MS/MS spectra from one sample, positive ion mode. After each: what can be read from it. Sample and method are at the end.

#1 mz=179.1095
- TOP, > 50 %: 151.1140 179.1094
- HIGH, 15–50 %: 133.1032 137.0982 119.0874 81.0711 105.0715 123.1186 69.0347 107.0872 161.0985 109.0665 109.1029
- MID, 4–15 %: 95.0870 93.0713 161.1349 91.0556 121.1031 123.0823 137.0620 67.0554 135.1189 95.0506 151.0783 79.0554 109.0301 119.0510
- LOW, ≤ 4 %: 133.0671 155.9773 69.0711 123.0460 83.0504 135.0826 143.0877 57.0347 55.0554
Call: Neutral losses: CO to 151.1140, C2H2O to 137.0982, CH2O2 to 133.1032, C2H4O2 to 119.0874. Elutes at 498 s.

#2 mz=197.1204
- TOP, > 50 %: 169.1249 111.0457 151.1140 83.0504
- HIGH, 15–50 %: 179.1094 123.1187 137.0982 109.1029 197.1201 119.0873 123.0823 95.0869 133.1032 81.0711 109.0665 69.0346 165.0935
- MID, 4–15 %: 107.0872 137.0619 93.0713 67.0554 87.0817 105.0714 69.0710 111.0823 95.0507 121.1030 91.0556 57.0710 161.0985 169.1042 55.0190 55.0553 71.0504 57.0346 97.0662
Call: Neutral losses: H2O to 179.1094, CO to 169.1249, CH2O2 to 151.1140, C2H4O2 to 137.0982. Elutes at 499 s.

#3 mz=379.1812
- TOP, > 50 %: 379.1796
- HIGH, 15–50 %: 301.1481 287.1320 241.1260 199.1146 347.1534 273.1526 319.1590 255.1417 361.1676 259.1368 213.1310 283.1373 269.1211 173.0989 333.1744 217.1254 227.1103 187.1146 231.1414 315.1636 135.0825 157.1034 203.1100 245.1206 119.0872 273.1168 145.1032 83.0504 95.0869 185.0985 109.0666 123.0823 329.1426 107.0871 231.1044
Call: Reads as calcium adduct ion (CaC16H34NO4Cl+). Estimated probability 0.55. Elutes at 499 s.

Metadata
Source given for the study: environmental samples
Run details: method: laboratory 16; extract: PPL solid-phase extraction; material: marine dissolved organic matter, PPL extract
Data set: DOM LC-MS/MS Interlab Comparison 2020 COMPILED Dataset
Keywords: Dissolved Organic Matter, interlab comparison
